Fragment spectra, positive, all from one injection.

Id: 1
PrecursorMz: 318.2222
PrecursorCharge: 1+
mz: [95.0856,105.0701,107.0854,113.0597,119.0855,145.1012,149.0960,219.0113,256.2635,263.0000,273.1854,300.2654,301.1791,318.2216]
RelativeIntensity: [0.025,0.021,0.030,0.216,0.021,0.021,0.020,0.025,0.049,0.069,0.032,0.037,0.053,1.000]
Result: Fragments with one fitting formula: 145.1012 C11H13+, 119.0855 C9H11+, 107.0854 C8H11+, 105.0701 C8H9+, 95.0856 C7H11+. Retention time: 546 s.

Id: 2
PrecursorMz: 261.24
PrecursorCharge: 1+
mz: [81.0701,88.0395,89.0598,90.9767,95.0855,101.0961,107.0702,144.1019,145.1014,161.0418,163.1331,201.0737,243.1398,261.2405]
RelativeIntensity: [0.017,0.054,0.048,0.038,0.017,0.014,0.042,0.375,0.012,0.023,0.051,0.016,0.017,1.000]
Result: Unknown. Retention time: 547 s.

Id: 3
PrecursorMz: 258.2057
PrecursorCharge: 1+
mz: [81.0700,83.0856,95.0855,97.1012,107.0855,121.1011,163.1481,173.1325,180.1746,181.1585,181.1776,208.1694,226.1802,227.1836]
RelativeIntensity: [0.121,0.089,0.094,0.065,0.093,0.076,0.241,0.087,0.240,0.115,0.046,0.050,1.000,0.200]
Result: Fragments with one fitting formula: 97.1012 C7H13+, 95.0855 C7H11+, 83.0856 C6H11+, 81.0700 C6H9+. Retention time: 548 s.

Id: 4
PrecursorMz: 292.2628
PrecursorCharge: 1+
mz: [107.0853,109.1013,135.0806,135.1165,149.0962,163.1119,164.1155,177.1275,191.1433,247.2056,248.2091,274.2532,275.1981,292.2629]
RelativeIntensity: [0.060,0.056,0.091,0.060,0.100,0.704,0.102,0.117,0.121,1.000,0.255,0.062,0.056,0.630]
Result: Fragments with one fitting formula: 135.1165 C10H15+, 109.1013 C8H13+, 107.0853 C8H11+. Retention time: 548 s.

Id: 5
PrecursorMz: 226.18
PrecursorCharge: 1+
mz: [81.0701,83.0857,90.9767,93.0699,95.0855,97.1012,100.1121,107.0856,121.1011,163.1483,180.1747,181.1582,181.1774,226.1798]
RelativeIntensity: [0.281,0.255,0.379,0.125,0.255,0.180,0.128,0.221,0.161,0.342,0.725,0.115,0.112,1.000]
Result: Fragments with one fitting formula: 163.1483 C12H19+, 121.1011 C9H13+, 107.0856 C8H11+, 100.1121 C6H14N+, 97.1012 C7H13+, 95.0855 C7H11+, 93.0699 C7H9+, 83.0857 C6H11+, 81.0701 C6H9+. Retention time: 549 s.

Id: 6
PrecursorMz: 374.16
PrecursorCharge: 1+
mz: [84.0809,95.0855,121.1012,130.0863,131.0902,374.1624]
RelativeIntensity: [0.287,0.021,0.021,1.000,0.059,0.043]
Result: Fragments with one fitting formula: 84.0809 C5H10N+. Retention time: 549 s.

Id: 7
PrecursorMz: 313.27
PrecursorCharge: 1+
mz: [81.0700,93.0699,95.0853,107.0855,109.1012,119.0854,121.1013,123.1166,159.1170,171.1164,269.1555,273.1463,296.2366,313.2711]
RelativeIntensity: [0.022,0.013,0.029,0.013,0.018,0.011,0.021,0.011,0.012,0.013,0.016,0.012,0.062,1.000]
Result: Fragments with one fitting formula: 109.1012 C8H13+, 107.0855 C8H11+, 95.0853 C7H11+, 93.0699 C7H9+, 81.0700 C6H9+. Retention time: 549 s.

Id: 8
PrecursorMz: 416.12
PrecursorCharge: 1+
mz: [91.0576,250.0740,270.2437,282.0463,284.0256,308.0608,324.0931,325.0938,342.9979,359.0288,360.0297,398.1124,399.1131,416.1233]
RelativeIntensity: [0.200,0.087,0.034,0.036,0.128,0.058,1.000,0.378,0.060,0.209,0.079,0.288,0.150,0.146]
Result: Unassigned. Retention time: 549 s.

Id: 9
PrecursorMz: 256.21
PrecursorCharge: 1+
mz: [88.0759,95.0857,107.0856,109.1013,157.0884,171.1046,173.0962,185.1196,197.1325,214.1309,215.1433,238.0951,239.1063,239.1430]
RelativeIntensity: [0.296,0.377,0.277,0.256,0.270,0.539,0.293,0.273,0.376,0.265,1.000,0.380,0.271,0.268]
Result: Fragments with one fitting formula: 109.1013 C8H13+, 95.0857 C7H11+. Retention time: 551 s.

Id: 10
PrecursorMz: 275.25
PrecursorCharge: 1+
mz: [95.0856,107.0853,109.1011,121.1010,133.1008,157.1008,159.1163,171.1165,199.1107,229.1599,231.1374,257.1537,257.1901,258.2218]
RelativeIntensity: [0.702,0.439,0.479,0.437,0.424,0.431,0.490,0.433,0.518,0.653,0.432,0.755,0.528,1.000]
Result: Fragments with one fitting formula: 109.1011 C8H13+, 95.0856 C7H11+. Retention time: 552 s.

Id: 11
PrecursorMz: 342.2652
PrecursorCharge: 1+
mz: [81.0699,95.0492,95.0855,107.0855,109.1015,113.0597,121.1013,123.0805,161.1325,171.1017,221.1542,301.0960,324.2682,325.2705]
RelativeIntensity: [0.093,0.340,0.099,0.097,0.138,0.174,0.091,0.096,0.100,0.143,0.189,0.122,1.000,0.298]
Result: Fragments with one fitting formula: 121.1013 C9H13+, 109.1015 C8H13+, 107.0855 C8H11+, 95.0855 C7H11+, 81.0699 C6H9+. Retention time: 553 s.

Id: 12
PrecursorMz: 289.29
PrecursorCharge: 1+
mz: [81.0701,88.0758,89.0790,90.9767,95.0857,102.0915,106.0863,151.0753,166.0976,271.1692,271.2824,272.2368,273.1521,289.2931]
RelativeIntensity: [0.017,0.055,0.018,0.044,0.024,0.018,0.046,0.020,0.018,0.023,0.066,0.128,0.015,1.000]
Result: Fragments with one fitting formula: 95.0857 C7H11+, 88.0758 C4H10NO+, 81.0701 C6H9+. Retention time: 554 s.

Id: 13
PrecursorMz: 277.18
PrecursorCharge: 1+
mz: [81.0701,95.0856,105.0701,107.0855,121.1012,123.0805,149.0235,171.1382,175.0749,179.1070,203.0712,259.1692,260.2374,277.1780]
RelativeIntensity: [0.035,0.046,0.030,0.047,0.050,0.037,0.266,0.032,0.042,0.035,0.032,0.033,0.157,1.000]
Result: Fragments with one fitting formula: 121.1012 C9H13+, 107.0855 C8H11+, 105.0701 C8H9+, 95.0856 C7H11+, 81.0701 C6H9+. Retention time: 555 s.

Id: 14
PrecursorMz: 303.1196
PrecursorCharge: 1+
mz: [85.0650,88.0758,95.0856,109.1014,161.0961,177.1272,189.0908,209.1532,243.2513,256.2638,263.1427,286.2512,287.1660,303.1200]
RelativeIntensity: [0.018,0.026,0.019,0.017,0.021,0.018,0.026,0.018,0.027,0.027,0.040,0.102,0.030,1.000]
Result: Fragments with one fitting formula: 109.1014 C8H13+, 95.0856 C7H11+, 88.0758 C4H10NO+. Retention time: 556 s.

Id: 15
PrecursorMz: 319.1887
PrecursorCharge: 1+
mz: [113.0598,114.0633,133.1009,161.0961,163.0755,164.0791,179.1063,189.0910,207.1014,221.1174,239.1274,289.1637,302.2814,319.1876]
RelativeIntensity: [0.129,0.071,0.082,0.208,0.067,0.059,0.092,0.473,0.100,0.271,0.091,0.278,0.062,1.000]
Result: Fragments with one fitting formula: 133.1009 C10H13+. Retention time: 557 s.

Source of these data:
Source given for the study: environmental samples
MS platform: Q Exactive
Preparation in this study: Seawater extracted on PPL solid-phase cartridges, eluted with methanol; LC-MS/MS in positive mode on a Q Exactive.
Material: seawater dissolved organic matter
Method: positive mode
Extract: PPL solid-phase extraction
Title: Marine DOM Hawaii K-Bay Survey
Repository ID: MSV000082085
